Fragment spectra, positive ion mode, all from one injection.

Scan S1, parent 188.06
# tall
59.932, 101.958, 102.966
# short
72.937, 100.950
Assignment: Likely inorganic or metal-containing ion. A better scan would help confirm this. RT 18.5 min.

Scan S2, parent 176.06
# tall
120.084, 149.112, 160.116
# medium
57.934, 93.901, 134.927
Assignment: Likely inorganic or metal-containing ion. A better scan would help confirm this. RT 18.5 min.

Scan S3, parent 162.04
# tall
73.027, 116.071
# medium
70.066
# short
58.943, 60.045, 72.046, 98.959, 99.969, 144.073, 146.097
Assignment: Unknown. RT 18.5 min.

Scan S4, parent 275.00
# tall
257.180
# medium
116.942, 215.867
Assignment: Likely inorganic or metal-containing ion. A better scan would help confirm this. RT 18.5 min.

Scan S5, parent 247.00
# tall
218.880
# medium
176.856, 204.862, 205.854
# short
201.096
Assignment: Likely inorganic or metal-containing ion. A better scan would help confirm this. RT 18.5 min.

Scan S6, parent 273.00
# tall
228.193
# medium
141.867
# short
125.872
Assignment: Likely inorganic or metal-containing ion. A better scan would help confirm this. RT 18.5 min.

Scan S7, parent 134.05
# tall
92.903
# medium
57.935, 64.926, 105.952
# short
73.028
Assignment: Likely inorganic or metal-containing ion. RT 18.5 min.

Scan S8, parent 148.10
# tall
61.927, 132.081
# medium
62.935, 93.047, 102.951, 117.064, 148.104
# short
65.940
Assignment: Likely inorganic or metal-containing ion. RT 18.5 min.

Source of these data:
Organism: Mus musculus
Instrument: ABI Sciex 5600 TripleTOF
Study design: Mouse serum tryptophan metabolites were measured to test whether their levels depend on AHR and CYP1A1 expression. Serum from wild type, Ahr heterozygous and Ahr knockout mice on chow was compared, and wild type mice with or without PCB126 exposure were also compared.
Material: serum
Treatment: none (chow diet)
Genotype: wild type
This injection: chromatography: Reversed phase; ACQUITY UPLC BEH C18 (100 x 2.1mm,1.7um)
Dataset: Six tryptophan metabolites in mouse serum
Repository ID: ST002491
